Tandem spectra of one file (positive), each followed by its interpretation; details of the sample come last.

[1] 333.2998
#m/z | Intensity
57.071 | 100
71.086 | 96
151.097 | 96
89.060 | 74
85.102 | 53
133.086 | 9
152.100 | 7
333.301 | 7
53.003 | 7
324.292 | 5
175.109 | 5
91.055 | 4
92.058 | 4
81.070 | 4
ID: Tentatively 2-[2-(2-tridecoxyethoxy)ethoxy]ethanol, CCCCCCCCCCCCCOCCOCCOCCO or a related isomer (C19H40O4, [M+H]+). Likely class: Organooxygen compounds. Observed at 24.3 min.
Possible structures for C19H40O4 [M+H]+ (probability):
- 2-[2-(2-tridecoxyethoxy)ethoxy]ethanol, CCCCCCCCCCCCCOCCOCCOCCO: 0.64
- 2-[2-[2-(11-methyldodecoxy)ethoxy]ethoxy]ethanol, CC(C)CCCCCCCCCCOCCOCCOCCO: 0.04
- none of these: 0.32
Assigned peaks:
- m/z 53.003 C3HO+
- m/z 57.071 C4H9+
- m/z 71.086 C5H11+
- m/z 81.070 C6H9+
- m/z 85.102 C6H13+
- m/z 91.055 C7H7+
- m/z 151.097 C6H15O4+
- m/z 333.301 precursor

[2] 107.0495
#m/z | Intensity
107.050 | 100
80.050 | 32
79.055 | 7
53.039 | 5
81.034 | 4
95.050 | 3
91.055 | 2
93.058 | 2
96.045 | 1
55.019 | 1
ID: Composition C7H7O+; not identified further. May be an in-source fragment. Observed at 24.3 min.

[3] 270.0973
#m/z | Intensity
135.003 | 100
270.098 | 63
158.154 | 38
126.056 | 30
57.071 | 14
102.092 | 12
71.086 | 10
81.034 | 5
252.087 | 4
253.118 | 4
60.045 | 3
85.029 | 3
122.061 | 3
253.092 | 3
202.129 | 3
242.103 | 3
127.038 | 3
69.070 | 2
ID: Tentative composition C12H16NO6+. This spectrum alone may not be enough to confirm it. Observed at 24.3 min.

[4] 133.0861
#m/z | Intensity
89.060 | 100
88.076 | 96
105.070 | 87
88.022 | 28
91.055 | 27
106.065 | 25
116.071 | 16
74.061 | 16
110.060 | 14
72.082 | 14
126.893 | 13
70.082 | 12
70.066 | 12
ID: By mass alone: 89.060 C4H9O2+, 88.076 C4H10NO+, 74.061 C3H8NO+, 72.082 C4H10N+, 70.066 C4H8N+. Commonly read as 89.060 (polyethylene glycol unit), though other structures fit. Observed at 24.2 min.

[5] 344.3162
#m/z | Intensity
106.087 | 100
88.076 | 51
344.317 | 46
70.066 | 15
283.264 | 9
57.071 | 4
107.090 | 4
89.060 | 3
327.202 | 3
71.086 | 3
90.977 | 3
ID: [M+H]+ of C20H41NO3; probably N,N-bis(2-hydroxyethyl)hexadecanamide, CCCCCCCCCCCCCCCC(=O)N(CCO)CCO or a near isomer. Observed at 24.2 min.
Possible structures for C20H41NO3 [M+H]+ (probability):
- N,N-bis(2-hydroxyethyl)hexadecanamide, CCCCCCCCCCCCCCCC(=O)N(CCO)CCO: 0.77
- none of these: 0.23
Assigned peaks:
- m/z 70.066 C4H8N+
- m/z 88.076 C4H10NO+
- m/z 106.087 C4H12NO2+
- m/z 283.264 C18H35O2+ (C2H7NO lost)
- m/z 344.317 precursor

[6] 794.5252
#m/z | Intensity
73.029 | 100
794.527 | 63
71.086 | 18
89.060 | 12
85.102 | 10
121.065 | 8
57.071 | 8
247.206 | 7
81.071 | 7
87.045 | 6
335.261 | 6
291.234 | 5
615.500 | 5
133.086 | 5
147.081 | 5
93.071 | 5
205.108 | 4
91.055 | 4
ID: Likely formula C40H72O14 ([M+NH4]+, ion C40H76NO14+). This scan alone may not settle the call. Observed at 24.4 min.
Possible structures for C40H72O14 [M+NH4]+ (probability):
- CCCCCCCCCc1ccc(OCCOCCOCCOCCOCCOCCOCCOCCOCCOCCOCCOCC(=O)OC)cc1: 0.08
- CCCCCCCCCc1ccc(OCCOCCOCCOCCOCCOCCOCCOCCOCCOCCOCCOCCC(=O)O)cc1: 0.07
- CCCCCCCCCc1ccc(OCCOCCOCCOCCOCCOCCOCCOCCOCCOCCOCCOCCOC=O)cc1 (in silico): 0.05
- none of these: 0.80
Assigned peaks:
- m/z 57.071 C4H9+
- m/z 71.086 C5H11+
- m/z 73.029 C3H5O2+
- m/z 81.071 C6H9+
- m/z 85.102 C6H13+
- m/z 87.045 C4H7O2+
- m/z 89.060 C4H9O2+
- m/z 93.071 C7H9+
- m/z 121.065 C8H9O+
- m/z 133.086 C6H13O3+
- m/z 147.081 C10H11O+
- m/z 205.108 C9H17O5+
- m/z 247.206 C17H27O+
- m/z 291.234 C19H31O2+
- m/z 615.500 C39H67O5+
- m/z 794.527 precursor

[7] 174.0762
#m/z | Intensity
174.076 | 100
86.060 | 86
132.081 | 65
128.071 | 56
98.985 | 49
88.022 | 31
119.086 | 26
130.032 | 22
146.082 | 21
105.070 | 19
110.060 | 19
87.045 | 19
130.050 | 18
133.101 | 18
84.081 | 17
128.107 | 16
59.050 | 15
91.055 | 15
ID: Tentative composition C7H12NO4+. Observed at 24.3 min.

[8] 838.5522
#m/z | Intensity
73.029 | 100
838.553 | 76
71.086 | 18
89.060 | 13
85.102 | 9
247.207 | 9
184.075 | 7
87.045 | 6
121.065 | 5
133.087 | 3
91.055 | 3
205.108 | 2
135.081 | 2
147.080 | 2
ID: Tentatively CCCCCCCCCc1ccc(OCCOCCOCCOCCOCCOCCOCCOCCOCCOCCOCCOCCOCC(=O)OC)cc1 or a related isomer (C42H76O15, [M+NH4]+). Observed at 24.3 min.
Possible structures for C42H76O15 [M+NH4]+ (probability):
- CCCCCCCCCc1ccc(OCCOCCOCCOCCOCCOCCOCCOCCOCCOCCOCCOCCOCCC(=O)O)cc1: 0.20
- CCCCCCCCCc1ccc(OCCOCCOCCOCCOCCOCCOCCOCCOCCOCCOCCOCCOCCOC=O)cc1 (in silico): 0.13
- CCCCCCCCCc1ccc(OCCOCCOCCOCCOCCOCCOCCOCCOCCOCCOCCOCCOCC(=O)OC)cc1: 0.05
- none of these: 0.62
Assigned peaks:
- m/z 71.086 C5H11+
- m/z 73.029 C3H5O2+
- m/z 85.102 C6H13+
- m/z 87.045 C4H7O2+
- m/z 89.060 C4H9O2+
- m/z 121.065 C8H9O+
- m/z 247.207 C17H27O+
- m/z 838.553 precursor

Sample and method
Organism or sample type: Cyrtopodium glutiniferum
MS platform: Q Exactive Plus
Preparation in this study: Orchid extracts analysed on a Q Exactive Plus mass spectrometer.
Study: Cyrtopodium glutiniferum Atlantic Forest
